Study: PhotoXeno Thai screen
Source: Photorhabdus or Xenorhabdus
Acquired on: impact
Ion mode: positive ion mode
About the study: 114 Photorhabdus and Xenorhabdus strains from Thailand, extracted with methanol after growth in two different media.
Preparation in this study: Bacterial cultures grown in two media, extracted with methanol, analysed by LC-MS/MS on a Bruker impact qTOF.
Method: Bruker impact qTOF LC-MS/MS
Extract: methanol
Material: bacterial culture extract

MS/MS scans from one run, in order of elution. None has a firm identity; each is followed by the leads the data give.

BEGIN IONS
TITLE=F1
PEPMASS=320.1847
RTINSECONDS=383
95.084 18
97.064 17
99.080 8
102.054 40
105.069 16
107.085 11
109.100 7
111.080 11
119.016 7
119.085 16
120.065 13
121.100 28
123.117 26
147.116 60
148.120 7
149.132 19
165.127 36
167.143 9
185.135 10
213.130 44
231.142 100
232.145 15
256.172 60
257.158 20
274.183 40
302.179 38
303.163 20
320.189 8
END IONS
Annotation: C15H30NO4S+; most likely C15H29NO4S as [M+H]+. No structure assigned. (p = 0.81).
Candidates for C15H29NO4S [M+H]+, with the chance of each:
  NC(CCSCCCCCCCCCCC(=O)O)C(=O)O (in silico): 0.11
  NC(CSCCCCCCCCCCCC(=O)O)C(=O)O (in silico): 0.04
  something else: 0.85
Fragment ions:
  95.084 C7H11+
  97.064 C6H9O+
  99.080 C6H11O+
  102.054 C4H8NO2+
  105.069 C8H9+
  107.085 C8H11+
  109.100 C8H13+
  111.080 C7H11O+
  119.016 C4H7O2S+
  119.085 C9H11+
  120.065 C4H10NO3+
  121.100 C9H13+
  123.117 C9H15+
  147.116 C11H15+
  149.132 C11H17+
  165.127 C11H17O+
  167.143 C11H19O+
  185.135 C11H21S+
  213.130 C12H21OS+
  231.142 C12H23O2S+ loss of C3H7NO2
  256.172 C14H26NOS+ loss of CH2O2 + H2O
  257.158 C14H25O2S+ loss of CH5NO2
  274.183 C14H28NO2S+ loss of CH2O2
  302.179 C15H28NO3S+ loss of H2O
  303.163 C15H27O4S+ loss of NH3
  320.189 C15H30NO4S+ (precursor)

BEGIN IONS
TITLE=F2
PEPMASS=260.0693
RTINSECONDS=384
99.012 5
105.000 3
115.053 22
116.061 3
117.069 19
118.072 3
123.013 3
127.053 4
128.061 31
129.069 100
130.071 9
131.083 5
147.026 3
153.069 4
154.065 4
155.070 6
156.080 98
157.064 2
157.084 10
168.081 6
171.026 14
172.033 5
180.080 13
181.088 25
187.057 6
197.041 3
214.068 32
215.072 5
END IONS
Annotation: Tentative formulas, best first: C14H14NO2S+ 0.12.

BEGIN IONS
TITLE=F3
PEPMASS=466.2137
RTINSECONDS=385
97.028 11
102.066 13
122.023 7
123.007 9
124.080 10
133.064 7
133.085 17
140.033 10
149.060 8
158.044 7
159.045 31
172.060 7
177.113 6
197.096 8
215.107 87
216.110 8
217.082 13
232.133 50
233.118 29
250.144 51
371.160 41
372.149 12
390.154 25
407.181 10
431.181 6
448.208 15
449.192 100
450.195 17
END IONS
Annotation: Tentatively CC(=O)NC1CC(=O)OC1C(O)C(=O)NC(CC(C)C)C1Cc2cccc(O)c2C(=O)O1 or a related isomer (C22H28N2O8, [M+NH4]+). (p = 0.51).
Candidates, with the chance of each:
  CC(=O)NC1CC(=O)OC1C(O)C(=O)NC(CC(C)C)C1Cc2cccc(O)c2C(=O)O1 as [M+NH4]+: 0.38
  CC(=O)NC(CC(N)=O)C(O)C(O)C(=O)NC(CC(C)C)C1Cc2cccc(O)c2C(=O)O1 as [M+H]+: 0.14
  something else: 0.48
Fragment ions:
  97.028 C5H5O2+
  102.066 C3H8N3O+
  122.023 C6H4NO2+
  133.064 C9H9O+
  133.085 C6H13O3+
  140.033 C6H6NO3+
  149.060 C9H9O2+
  158.044 C6H8NO4+
  159.045 C10H7O2+
  172.060 C7H10NO4+
  177.113 C8H17O4+
  197.096 C14H13O+
  215.107 C14H15O2+
  217.082 C8H13N2O5+
  232.133 C14H18NO2+
  233.118 C14H17O3+
  250.144 C14H20NO3+
  371.160 C20H23N2O5+ loss of C2H9NO3
  390.154 C20H24NO7+ loss of C2H8N2O
  407.181 C20H27N2O7+ loss of C2H5NO
  431.181 C22H27N2O7+ loss of H2O + NH3
  448.208 C22H30N3O7+ loss of H2O
  449.192 C22H29N2O8+ loss of NH3

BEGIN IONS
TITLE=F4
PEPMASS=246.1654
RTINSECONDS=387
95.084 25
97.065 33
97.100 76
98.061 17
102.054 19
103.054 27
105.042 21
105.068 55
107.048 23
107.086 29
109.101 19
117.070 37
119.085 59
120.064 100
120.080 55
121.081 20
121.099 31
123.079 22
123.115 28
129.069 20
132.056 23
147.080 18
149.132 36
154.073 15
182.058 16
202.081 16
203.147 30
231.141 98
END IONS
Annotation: Small ions: 97.100 C7H13+.

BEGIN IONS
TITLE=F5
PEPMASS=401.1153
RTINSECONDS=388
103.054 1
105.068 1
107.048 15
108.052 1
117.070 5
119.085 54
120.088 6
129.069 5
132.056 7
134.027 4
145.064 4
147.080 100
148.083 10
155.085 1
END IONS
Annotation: Tentative formulas, best first: C20H21N2O5S+ 0.26; C16H21N2O10+ 0.09.

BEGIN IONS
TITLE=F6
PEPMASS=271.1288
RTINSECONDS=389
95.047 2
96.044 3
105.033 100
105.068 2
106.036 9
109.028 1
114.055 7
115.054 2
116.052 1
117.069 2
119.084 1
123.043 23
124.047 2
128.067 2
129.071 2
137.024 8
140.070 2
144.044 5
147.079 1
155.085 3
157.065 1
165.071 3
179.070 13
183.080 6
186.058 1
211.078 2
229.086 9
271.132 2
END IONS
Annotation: Tentative composition C15H20NaO3+. (p = 0.51).
Fragment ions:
  105.033 C7H5O+
  123.043 C7H7O2+
  137.024 C7H5O3+
  179.070 C10H11O3+ loss of C5H9Na
  183.080 C13H11O+ loss of C2H9NaO2
  271.132 C15H20NaO3+ (precursor)

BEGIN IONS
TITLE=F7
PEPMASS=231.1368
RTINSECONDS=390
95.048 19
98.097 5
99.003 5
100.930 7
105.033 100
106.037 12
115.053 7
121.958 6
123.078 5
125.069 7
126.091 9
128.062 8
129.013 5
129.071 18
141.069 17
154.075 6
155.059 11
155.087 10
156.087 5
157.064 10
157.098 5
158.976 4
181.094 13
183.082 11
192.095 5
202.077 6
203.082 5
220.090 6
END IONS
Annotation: C15H19O2+; most likely C15H18O2 as [M+H]+. No structure assigned. (p = 0.71).
Fragment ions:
  95.048 C6H7O+
  105.033 C7H5O+
  115.053 C9H7+
  123.078 C8H11O+
  129.071 C10H9+
  141.069 C11H9+ loss of C4H10O2
  157.064 C11H9O+ loss of C4H10O
  183.082 C13H11O+ loss of C2H8O

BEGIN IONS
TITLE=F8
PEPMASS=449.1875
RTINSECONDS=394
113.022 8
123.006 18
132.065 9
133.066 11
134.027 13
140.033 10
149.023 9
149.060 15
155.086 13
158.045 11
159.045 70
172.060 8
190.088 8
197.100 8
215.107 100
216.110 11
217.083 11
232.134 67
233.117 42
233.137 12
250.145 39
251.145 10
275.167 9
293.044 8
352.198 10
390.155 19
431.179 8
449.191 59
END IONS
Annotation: Tentatively CC(=O)NC1CC(=O)OC1C(O)C(=O)NC(CC(C)C)C1Cc2cccc(O)c2C(=O)O1 or a related isomer (C22H28N2O8, [M+H]+). (p = 0.51).
Candidates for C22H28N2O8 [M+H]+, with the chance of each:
  CC(=O)NC1CC(=O)OC1C(O)C(=O)NC(CC(C)C)C1Cc2cccc(O)c2C(=O)O1: 0.42
  something else: 0.58
Fragment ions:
  113.022 C5H5O3+
  132.065 C5H10NO3+
  133.066 C9H9O+
  140.033 C6H6NO3+
  149.023 C8H5O3+
  149.060 C9H9O2+
  155.086 C12H11+
  158.045 C6H8NO4+
  159.045 C10H7O2+
  172.060 C7H10NO4+
  197.100 C7H17O6+
  215.107 C14H15O2+
  232.134 C14H18NO2+
  233.117 C14H17O3+
  251.145 C11H23O6+
  390.155 C20H24NO7+ loss of C2H5NO
  431.179 C22H27N2O7+ loss of H2O
  449.191 C22H29N2O8+ (precursor)

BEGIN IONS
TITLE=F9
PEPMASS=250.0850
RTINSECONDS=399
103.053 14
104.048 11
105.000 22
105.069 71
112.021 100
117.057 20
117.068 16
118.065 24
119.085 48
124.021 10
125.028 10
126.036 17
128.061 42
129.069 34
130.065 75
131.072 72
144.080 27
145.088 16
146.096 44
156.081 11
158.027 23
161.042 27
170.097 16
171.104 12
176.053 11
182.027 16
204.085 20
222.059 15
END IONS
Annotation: Tentative composition C13H16NO2S+. This scan alone may not settle the call. (p = 0.71).
Fragment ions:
  103.053 C8H7+
  104.048 C7H6N+
  105.000 C3H5O2S+
  105.069 C8H9+
  112.021 C5H6NS+
  117.068 C9H9+
  118.065 C8H8N+
  119.085 C9H11+
  124.021 C6H6NS+
  126.036 C6H8NS+
  129.069 C10H9+
  130.065 C9H8N+
  144.080 C10H10N+
  146.096 C10H12N+
  156.081 C11H10N+ loss of C2H6O2S
  158.027 C6H8NO2S+ loss of C7H8
  161.042 C10H9S+ loss of C3H7NO2
  170.097 C12H12N+ loss of CH4O2S
  176.053 C10H10NS+ loss of C3H6O2
  182.027 C8H8NO2S+ loss of C5H8
  204.085 C12H14NS+ loss of CH2O2
  222.059 C11H12NO2S+ loss of C2H4

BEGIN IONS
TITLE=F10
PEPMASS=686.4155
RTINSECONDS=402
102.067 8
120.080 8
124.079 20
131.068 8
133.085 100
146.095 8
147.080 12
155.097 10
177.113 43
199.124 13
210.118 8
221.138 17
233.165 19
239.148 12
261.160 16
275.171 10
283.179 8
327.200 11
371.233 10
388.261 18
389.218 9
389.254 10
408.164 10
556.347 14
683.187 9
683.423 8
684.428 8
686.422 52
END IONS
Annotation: Unassigned.

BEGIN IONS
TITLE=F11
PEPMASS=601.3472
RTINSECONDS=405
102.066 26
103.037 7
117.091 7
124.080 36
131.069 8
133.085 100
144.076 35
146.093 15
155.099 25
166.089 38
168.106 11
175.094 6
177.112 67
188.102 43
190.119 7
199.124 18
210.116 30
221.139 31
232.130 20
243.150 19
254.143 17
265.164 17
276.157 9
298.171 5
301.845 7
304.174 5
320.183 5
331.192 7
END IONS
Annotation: Small ions: 103.037 C4H7O3+. Tentative formulas, best first: C31H54O9P+ 0.29.

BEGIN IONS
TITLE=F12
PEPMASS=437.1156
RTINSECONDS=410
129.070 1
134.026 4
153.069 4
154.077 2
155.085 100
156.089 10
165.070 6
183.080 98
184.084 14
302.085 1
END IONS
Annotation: Tentative formulas, best first: C19H21N2O10+ 0.24.

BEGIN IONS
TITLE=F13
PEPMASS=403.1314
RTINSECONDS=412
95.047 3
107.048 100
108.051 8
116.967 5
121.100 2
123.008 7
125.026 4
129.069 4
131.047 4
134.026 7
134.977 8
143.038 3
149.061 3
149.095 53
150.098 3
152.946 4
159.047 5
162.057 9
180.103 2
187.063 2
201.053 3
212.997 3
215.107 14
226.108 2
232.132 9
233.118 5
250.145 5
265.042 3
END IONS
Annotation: Tentative formulas, best first: C20H23N2O5S+ 0.09.

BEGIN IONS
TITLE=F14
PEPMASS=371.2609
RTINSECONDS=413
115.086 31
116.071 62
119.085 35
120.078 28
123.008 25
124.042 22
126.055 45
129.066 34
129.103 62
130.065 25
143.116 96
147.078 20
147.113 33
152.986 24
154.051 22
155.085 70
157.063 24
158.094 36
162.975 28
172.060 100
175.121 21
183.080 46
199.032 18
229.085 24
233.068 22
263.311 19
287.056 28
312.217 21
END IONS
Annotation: Small ions: 129.103 C6H13N2O+, 116.071 C5H10NO2+, 115.086 C5H11N2O+.

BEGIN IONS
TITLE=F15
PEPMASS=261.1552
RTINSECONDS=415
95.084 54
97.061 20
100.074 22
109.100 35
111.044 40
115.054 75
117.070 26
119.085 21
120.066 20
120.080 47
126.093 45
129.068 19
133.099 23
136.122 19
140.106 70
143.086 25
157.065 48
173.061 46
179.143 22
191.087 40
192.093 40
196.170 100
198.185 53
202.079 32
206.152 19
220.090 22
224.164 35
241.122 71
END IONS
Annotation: Not annotated.

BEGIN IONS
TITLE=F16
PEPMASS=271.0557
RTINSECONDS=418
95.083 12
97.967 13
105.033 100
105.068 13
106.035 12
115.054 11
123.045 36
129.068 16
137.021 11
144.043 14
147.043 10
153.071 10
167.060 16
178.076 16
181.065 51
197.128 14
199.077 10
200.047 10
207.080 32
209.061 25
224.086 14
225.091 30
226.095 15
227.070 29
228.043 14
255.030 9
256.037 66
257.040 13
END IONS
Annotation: Tentative composition C15H11O5+. (p = 0.59).
Fragment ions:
  105.033 C7H5O+
  115.054 C9H7+
  123.045 C7H7O2+
  137.021 C7H5O3+
  147.043 C9H7O2+
  181.065 C13H9O+ loss of C2H2O4
  227.070 C14H11O3+ loss of CO2

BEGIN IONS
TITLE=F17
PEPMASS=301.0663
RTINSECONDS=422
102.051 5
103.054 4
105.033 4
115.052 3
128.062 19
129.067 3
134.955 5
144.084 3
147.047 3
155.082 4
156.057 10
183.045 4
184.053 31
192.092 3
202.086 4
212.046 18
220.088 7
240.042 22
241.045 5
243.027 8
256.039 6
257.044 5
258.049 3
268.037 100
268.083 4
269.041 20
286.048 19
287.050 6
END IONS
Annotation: Tentative composition C16H13O6+. This scan alone may not settle the call. (p = 0.80).
Fragment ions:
  103.054 C8H7+
  183.045 C12H7O2+
  243.027 C13H7O5+ loss of C3H6O
  257.044 C14H9O5+ loss of C2H4O

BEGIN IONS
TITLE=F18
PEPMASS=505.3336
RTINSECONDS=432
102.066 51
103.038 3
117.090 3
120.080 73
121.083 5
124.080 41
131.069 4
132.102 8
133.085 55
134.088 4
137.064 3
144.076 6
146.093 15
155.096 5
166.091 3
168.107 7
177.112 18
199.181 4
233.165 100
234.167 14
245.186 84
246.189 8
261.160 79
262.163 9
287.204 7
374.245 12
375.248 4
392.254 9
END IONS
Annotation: Tentatively CC(C)CC(N)C(=O)NC(CC(C)C)C(=O)NC(Cc1ccccc1)C(=O)NC(CC(C)C)C(=O)O or a related isomer (C27H44N4O5, [M+H]+). (p = 0.51).
Fragment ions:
  102.066 C3H8N3O+
  120.080 C8H10N+
  131.069 C6H11O3+
  132.102 C6H14NO2+
  144.076 C5H10N3O2+
  233.165 C14H21N2O+
  287.204 C13H27N4O3+

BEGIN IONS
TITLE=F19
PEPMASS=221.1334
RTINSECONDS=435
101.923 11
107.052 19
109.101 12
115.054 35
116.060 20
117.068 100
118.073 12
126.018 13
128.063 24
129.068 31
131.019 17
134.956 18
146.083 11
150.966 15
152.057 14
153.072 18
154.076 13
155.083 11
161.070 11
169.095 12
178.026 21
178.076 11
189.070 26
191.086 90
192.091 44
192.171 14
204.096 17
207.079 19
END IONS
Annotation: Precursor loses C5H8 to 153.072. Tentative formulas, best first: C17H17+ 0.61. Under C17H17+: main product ions: 191.086 C15H11+, 129.068 C10H9+, 117.068 C9H9+, 115.054 C9H7+.
